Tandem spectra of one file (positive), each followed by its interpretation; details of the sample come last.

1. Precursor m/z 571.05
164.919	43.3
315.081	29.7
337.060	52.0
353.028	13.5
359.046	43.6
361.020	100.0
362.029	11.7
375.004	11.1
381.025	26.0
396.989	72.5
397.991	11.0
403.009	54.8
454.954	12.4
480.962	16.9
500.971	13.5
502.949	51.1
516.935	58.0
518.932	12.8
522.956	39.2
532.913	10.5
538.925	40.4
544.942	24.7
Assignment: Reads as inorganic or metal-containing ion. This scan alone may not settle the call. Confidence 0.78. It comes off at 1.7 min.

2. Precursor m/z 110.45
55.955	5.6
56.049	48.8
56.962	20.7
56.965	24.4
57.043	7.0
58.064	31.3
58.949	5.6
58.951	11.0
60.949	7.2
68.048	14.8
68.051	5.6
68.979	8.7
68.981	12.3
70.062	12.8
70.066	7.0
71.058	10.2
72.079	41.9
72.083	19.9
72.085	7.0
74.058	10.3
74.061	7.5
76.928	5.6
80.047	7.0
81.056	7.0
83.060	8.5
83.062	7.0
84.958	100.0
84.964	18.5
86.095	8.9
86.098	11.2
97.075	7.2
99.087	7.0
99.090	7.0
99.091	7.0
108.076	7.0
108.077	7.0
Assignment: Reads as inorganic or metal-containing ion. This scan alone may not settle the call. Confidence 0.78. It comes off at 1.7 min.

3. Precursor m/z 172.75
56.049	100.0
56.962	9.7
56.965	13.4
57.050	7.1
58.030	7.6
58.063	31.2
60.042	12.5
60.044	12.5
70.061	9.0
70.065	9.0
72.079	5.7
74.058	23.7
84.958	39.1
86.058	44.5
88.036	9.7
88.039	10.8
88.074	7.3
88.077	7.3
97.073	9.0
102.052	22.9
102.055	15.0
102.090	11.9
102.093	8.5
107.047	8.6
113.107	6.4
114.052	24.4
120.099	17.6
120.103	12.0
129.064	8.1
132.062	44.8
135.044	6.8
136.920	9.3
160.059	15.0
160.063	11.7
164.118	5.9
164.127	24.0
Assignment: Reads as inorganic or metal-containing ion. This scan alone may not settle the call. Confidence 0.78. It comes off at 1.7 min.

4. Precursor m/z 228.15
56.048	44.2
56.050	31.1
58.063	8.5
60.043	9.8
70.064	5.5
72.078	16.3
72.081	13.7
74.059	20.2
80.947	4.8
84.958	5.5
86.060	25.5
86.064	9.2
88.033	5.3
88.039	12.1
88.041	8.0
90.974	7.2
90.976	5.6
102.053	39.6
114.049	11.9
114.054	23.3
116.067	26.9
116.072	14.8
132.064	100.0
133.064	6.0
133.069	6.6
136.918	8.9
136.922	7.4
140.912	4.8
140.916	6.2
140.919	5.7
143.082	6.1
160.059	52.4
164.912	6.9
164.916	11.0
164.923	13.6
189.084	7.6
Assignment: Reads as inorganic or metal-containing ion. This scan alone may not settle the call. Confidence 0.78. It comes off at 1.7 min.

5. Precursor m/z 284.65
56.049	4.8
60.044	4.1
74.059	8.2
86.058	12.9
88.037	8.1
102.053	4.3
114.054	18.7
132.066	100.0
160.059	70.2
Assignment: Reads as inorganic or metal-containing ion. This scan alone may not settle the call. Confidence 0.78. It comes off at 1.7 min.

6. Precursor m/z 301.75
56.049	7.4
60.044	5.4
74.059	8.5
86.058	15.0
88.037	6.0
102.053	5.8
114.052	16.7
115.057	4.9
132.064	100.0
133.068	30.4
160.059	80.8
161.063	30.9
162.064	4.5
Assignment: Reads as inorganic or metal-containing ion. This scan alone may not settle the call. Confidence 0.78. It comes off at 1.7 min.

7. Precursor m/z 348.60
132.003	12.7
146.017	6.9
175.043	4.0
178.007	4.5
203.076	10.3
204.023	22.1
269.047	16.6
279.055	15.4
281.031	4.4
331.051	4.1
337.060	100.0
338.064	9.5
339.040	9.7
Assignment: Reads as inorganic or metal-containing ion. This scan alone may not settle the call. Confidence 0.78. It comes off at 1.7 min.

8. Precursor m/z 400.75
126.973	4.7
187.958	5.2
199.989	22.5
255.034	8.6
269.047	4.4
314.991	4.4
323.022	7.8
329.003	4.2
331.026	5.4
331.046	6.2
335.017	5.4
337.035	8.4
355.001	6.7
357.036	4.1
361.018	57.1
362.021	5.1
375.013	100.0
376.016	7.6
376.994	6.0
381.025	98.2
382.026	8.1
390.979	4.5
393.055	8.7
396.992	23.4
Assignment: Reads as inorganic or metal-containing ion. This scan alone may not settle the call. Confidence 0.78. It comes off at 1.7 min.

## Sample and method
Organism listed for the study: Water
Preparation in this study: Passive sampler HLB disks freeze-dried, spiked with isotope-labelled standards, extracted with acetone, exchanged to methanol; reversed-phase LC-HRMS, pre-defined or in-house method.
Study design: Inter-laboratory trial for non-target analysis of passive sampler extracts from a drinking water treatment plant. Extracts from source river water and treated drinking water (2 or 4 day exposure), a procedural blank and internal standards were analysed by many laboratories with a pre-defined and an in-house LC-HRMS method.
Material: drinking water passive sampler extract
Method: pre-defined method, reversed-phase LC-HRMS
